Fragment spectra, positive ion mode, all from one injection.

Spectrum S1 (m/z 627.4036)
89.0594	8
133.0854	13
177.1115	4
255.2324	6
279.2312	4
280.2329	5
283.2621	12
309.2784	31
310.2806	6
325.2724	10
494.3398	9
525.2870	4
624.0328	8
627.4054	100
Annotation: Fragments with one fitting formula: 89.0594 C4H9O2+. Possible markers: 89.0594 (polyethylene glycol unit). Formula: undetermined. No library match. RT = 8.0 min

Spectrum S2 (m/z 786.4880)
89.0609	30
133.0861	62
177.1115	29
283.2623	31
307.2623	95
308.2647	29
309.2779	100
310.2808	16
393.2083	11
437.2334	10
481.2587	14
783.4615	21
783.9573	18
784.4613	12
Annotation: Fragments with one fitting formula: 89.0609 C4H9O2+. Possible markers: 89.0609 (polyethylene glycol unit). Formula: undetermined. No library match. RT = 7.9 min

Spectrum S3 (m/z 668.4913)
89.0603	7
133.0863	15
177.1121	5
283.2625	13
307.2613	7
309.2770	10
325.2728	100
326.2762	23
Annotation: Ion C34H70NO11+, likely [M+NH4]+ of C34H66O11; structure open. RT = 7.9 min

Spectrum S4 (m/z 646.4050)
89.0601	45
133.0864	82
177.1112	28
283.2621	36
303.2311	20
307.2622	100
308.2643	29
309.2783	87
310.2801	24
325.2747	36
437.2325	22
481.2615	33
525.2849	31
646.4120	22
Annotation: Fragments with one fitting formula: 89.0601 C4H9O2+. Possible markers: 89.0601 (polyethylene glycol unit). Formula: undetermined. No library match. RT = 7.9 min

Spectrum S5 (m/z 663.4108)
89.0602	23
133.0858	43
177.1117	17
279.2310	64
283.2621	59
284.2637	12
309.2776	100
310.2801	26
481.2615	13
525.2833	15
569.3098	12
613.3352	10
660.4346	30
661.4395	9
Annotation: Fragments with one fitting formula: 89.0602 C4H9O2+. Possible markers: 89.0602 (polyethylene glycol unit). Formula: undetermined. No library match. RT = 8.0 min

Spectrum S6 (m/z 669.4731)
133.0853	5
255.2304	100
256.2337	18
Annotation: Tentative composition C34H69O12+. This ion alone may not settle the call. RT = 8.2 min

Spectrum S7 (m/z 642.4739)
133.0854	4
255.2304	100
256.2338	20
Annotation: Peaks explained: 255.2304 C16H31O2+, 133.0854 C6H13O3+. [M+NH4]+ of C32H64O11; probably CCCCCCCCCCCCCC(=O)OCCOCCOCCOCCOCCOCCOCCOCCOCCO or a near isomer. Class: Fatty Acyls. RT = 8.2 min.
Possible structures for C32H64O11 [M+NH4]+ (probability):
  CCCCCCCCCCCCCC(=O)OCCOCCOCCOCCOCCOCCOCCOCCOCCO 0.73
  other 0.27

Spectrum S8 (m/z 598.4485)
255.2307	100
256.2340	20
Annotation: [M+NH4]+ of C30H60O10; probably CCCCCCCCCCCCCC(=O)OCCOCCOCCOCCOCCOCCOCCOCCO or a near isomer. Class: Fatty Acyls. RT = 8.2 min.
Possible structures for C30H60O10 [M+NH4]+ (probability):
  CCCCCCCCCCCCCC(=O)OCCOCCOCCOCCOCCOCCOCCOCCO 0.74
  other 0.26

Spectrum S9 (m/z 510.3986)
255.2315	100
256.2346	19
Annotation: Tentatively CCCCCCCCCCCCCC(=O)OCCOCCOCCOCCOCCOCCO or a related isomer (C26H52O8, [M+NH4]+). Class: Fatty Acyls. RT = 8.3 min.
Possible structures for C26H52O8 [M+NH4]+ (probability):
  CCCCCCCCCCCCCC(=O)OCCOCCOCCOCCOCCOCCO 0.58
  other 0.42

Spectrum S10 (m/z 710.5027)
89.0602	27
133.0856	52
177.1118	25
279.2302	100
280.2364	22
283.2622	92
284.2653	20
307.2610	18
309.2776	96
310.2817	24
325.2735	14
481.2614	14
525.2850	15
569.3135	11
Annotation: Fragments with one fitting formula: 89.0602 C4H9O2+. Possible markers: 89.0602 (polyethylene glycol unit). Formula: undetermined. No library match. RT = 7.9 min

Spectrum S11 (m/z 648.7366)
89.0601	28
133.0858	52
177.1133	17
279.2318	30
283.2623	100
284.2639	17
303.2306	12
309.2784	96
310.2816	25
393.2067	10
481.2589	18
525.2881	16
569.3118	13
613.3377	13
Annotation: Fragments with one fitting formula: 89.0601 C4H9O2+. Possible markers: 89.0601 (polyethylene glycol unit). Formula: undetermined. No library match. RT = 8.0 min

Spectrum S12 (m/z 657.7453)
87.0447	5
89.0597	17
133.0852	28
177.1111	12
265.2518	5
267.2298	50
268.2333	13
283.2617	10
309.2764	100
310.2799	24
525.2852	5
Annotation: Fragments with one fitting formula: 89.0597 C4H9O2+, 87.0447 C4H7O2+. Possible markers: 89.0597 (polyethylene glycol unit). Formula: undetermined. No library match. RT = 8.0 min

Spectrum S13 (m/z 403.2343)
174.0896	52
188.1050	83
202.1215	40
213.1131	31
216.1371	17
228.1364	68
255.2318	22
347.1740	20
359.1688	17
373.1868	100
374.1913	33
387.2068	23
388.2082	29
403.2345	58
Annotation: Precursor loses C4H8 to 347.1740. Candidate ion formulas, none certain: C20H35O8+, score 0.49. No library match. RT = 8.1 min

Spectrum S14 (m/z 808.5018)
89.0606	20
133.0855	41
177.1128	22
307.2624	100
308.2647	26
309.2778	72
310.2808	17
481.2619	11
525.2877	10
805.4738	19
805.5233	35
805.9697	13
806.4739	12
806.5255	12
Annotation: Fragments with one fitting formula: 89.0606 C4H9O2+. Possible markers: 89.0606 (polyethylene glycol unit). Formula: undetermined. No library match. RT = 7.9 min

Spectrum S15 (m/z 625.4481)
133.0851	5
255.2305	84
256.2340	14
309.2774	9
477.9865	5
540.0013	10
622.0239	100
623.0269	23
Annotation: Tentative composition C32H65O11+. This ion alone may not settle the call. Some main peaks are unassigned, so the spectrum may be mixed. RT = 8.2 min

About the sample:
Source given for the study: food metagenome
Mass spectrometer: maXis
Study design: Untargeted LC-MS/MS metabolomics of non-fermented liquid foods and beverages such as sauces, juices, milks and sodas, from the Global FoodOmics project. Samples are ethanol extracts of diverse food items, with blanks and a standard mix as controls.
Method: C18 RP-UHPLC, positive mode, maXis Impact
Extract: ethanol
Title: GFOP - Food - Plate8 normalLQ
MassIVE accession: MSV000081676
